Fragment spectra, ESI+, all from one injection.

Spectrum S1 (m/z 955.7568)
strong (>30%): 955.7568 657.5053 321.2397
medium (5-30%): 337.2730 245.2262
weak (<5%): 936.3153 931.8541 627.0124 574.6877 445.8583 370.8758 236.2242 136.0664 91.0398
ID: Ion formula probably C57H104NaO9+. tR 704 s.
Assigned peaks: 245.2262 C18H29+ | 321.2397 C18H34NaO3+ | 337.2730 C21H37O3+ | 955.7568 precursor

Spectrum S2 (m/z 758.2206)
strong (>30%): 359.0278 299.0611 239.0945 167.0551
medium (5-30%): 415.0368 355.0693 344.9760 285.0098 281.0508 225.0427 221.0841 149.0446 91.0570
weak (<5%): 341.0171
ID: Likely siloxane background ion. tR 721 s.

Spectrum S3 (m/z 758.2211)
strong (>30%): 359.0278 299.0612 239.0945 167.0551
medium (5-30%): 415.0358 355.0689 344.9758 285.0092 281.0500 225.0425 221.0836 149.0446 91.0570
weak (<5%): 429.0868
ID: Likely siloxane background ion. tR 722 s.

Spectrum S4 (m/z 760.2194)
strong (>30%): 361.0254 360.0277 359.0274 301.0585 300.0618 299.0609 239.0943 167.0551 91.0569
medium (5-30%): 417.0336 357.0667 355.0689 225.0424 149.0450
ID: Likely siloxane background ion. tR 723 s.

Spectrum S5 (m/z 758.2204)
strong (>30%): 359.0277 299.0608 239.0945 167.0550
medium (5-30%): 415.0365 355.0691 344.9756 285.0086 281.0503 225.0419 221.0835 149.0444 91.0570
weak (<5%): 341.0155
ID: Likely siloxane background ion. tR 735 s.

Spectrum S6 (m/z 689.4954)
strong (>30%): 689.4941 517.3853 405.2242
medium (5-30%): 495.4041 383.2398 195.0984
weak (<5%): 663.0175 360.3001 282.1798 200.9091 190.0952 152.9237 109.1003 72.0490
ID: Ion formula probably C39H70NaO8+. tR 739 s.
Assigned peaks: 109.1003 C8H13+ | 195.0984 C9H16NaO3+ | 383.2398 C19H36NaO6+ | 405.2242 C21H34NaO6+ | 495.4041 C30H55O5+ | 689.4941 precursor

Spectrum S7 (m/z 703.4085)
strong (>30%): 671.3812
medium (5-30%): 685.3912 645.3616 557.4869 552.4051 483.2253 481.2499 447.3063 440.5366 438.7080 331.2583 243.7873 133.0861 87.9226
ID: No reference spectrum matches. No confident formula. Neutral losses: CH4O to 671.3812. tR 753 s.

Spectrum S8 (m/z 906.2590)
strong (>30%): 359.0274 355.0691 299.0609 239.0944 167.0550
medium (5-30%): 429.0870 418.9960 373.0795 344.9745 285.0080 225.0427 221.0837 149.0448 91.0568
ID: Likely siloxane background ion. tR 799 s.

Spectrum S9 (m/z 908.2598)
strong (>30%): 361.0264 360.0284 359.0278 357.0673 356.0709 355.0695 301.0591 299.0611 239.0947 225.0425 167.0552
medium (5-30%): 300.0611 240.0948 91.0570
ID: Likely siloxane background ion. tR 801 s.

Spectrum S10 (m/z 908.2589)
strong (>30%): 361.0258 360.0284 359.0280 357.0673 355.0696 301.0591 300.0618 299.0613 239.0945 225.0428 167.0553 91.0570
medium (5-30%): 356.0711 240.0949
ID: Likely siloxane background ion. tR 802 s.

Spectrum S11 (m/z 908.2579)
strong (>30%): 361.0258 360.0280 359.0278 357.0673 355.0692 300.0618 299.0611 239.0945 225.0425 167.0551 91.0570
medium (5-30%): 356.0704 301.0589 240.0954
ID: Likely siloxane background ion. tR 813 s.

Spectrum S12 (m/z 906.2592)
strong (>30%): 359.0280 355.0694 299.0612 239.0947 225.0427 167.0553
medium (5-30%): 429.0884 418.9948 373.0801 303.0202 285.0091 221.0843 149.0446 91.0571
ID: Likely siloxane background ion. tR 826 s.

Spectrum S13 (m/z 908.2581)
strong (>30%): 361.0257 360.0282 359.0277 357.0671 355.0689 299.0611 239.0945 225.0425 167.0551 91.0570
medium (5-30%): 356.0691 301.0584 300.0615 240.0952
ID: Likely siloxane background ion. tR 826 s.

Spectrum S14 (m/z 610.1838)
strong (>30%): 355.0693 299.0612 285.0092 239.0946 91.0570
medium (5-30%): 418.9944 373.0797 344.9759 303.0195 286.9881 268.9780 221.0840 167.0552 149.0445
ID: Likely siloxane background ion. tR 827 s.

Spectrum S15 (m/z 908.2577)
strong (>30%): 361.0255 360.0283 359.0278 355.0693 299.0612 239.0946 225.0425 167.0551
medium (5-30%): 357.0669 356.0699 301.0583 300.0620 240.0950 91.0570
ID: Likely siloxane background ion. tR 828 s.

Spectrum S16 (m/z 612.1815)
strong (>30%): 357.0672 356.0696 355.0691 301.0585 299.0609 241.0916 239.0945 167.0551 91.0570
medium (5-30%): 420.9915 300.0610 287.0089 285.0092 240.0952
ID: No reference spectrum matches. No confident formula. tR 828 s.

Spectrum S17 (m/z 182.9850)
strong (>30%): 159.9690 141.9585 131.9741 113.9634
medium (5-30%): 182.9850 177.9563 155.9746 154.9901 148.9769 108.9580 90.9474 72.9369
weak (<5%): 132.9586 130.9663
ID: Likely inorganic or metal-containing ion. tR 837 s.

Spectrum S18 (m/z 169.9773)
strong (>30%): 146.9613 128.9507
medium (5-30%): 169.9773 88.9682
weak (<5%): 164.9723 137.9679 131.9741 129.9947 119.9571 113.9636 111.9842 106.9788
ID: Likely inorganic or metal-containing ion. tR 838 s.

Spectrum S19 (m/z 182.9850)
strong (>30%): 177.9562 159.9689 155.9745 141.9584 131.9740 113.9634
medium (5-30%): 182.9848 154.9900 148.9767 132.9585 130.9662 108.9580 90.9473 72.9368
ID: Likely inorganic or metal-containing ion. tR 839 s.

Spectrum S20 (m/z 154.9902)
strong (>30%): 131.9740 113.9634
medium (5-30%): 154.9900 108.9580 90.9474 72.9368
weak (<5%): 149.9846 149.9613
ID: Likely inorganic or metal-containing ion. tR 840 s.

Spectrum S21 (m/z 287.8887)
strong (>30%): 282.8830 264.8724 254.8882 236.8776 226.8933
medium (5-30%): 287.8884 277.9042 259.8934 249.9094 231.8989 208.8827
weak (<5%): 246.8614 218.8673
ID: Likely inorganic or metal-containing ion. tR 841 s.

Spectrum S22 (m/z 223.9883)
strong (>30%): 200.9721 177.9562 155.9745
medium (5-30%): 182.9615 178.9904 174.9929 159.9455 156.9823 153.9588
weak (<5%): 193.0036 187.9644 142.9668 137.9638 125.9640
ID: Likely inorganic or metal-containing ion. tR 841 s.

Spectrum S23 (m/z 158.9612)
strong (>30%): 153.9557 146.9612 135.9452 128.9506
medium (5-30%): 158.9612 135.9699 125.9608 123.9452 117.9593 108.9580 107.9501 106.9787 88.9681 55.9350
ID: Likely inorganic or metal-containing ion. tR 843 s.

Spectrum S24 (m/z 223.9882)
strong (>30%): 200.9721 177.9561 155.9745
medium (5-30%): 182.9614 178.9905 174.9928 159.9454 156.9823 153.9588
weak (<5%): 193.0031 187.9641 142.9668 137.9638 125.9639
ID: Likely inorganic or metal-containing ion. tR 843 s.

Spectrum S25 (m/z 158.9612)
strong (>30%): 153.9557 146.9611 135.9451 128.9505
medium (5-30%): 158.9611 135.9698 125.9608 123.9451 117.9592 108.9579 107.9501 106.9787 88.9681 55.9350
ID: Likely inorganic or metal-containing ion. tR 844 s.

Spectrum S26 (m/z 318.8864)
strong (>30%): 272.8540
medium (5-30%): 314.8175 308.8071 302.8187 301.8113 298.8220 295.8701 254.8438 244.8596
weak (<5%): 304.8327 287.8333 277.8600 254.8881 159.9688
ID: Likely inorganic or metal-containing ion. tR 844 s.

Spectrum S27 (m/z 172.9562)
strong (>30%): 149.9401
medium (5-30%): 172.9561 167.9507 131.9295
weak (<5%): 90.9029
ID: Likely inorganic or metal-containing ion. tR 847 s.

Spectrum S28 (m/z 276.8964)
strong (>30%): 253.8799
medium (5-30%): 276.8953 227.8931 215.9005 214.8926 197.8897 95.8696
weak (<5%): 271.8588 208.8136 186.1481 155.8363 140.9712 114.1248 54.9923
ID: Likely inorganic or metal-containing ion. tR 848 s.

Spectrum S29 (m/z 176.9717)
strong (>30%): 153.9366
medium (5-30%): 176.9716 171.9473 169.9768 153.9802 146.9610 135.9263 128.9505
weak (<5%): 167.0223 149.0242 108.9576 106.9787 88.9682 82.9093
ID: Likely inorganic or metal-containing ion. tR 848 s.

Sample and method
Acquired on: LTQ Orbitrap Elite
Method: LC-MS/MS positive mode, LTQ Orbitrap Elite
Run type: blank
Data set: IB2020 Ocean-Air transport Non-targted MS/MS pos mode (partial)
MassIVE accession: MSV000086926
